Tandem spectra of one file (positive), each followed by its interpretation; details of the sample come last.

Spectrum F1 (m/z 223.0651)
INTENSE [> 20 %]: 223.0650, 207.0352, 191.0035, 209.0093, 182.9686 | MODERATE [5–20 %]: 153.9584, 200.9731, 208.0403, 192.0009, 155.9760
Tentative composition C9H19S3+. This scan alone may not settle the call. Much of the strong signal is not assigned to this ion. Retention time: 492 s.

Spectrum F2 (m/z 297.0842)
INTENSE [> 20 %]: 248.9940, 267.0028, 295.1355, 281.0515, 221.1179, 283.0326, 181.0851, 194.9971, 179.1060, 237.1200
Tentative composition C12H13F3N2NaO2+. This scan alone may not settle the call. Much of the strong signal is not assigned to this ion. Retention time: 493 s.

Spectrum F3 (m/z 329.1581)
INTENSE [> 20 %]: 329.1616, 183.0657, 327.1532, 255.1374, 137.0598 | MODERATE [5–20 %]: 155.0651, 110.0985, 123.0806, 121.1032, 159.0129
Unknown. Retention time: 493 s.

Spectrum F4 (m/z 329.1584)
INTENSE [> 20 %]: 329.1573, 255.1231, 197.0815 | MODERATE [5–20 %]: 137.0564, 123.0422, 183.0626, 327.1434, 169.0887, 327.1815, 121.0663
Not annotated. Retention time: 494 s.

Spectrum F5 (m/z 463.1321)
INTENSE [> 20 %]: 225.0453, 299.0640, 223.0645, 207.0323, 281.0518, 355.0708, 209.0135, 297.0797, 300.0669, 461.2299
Unassigned. Retention time: 494 s.

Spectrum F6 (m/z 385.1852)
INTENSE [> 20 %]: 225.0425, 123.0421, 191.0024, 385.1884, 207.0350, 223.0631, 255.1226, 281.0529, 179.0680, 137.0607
Fragments with one fitting formula: 137.0607 C8H9O2+. Retention time: 495 s.

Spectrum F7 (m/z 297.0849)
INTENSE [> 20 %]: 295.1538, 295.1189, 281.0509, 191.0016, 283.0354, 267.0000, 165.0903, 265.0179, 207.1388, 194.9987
No annotation. Retention time: 495 s.

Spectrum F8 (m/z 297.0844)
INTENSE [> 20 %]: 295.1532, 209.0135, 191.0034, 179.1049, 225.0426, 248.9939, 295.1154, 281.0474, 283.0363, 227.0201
Unknown. Retention time: 496 s.

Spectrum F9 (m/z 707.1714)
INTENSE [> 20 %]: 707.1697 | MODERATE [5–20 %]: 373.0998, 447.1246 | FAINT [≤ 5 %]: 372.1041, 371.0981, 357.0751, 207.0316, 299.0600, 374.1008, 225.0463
Not annotated. Retention time: 497 s.

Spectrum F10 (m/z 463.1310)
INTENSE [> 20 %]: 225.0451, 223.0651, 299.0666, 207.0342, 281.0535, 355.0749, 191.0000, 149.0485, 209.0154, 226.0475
Tentative composition C23H22F3N2O3S+. Retention time: 497 s.
Peaks:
- 191.0000 = C4H6F3O3S+

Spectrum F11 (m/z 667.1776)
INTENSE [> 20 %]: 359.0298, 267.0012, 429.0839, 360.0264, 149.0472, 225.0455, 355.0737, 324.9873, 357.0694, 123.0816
Reads as siloxane background ion. This scan alone may not settle the call. Retention time: 498 s.

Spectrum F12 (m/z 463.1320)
INTENSE [> 20 %]: 225.0436, 207.0350, 223.0633, 299.0602, 281.0496, 267.0005, 149.0455, 191.0020, 283.0305, 355.0727
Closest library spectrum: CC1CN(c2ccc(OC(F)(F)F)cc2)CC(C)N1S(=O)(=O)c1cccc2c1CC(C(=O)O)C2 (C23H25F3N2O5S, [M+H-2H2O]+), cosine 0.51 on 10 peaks; too weak to name it. Retention time: 498 s.

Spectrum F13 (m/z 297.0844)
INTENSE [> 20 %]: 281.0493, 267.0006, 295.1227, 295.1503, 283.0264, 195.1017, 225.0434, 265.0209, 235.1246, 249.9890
Tentative composition C12H13F3N2NaO2+. This scan alone may not settle the call. Much of the strong signal is not assigned to this ion. Retention time: 498 s.

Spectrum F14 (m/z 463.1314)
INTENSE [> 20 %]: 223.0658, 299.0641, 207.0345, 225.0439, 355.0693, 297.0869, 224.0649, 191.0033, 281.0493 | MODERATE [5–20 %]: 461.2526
Unknown. Retention time: 499 s.

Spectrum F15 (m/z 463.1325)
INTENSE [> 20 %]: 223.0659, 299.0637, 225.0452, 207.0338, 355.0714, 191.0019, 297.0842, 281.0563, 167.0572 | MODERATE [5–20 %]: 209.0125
Tentative composition C23H22F3N2O3S+. Retention time: 500 s.
Peaks:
- 209.0125 = C7H6F3NOS+•
- 223.0659 = C14H8FN2+

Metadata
Sample origin: Eggerthella lenta
Instrument: maXis
Preparation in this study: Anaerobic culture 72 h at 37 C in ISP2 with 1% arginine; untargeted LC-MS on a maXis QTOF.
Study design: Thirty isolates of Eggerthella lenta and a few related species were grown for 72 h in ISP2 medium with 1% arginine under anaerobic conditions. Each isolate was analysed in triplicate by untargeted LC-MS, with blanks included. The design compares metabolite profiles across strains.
Strain: A2
Medium: ISP2 with 1% arginine
Time: 72 h
Method: maXis
Setting: anaerobic, 37 C
Title: UCSF E lenta cultures of 30 isolates
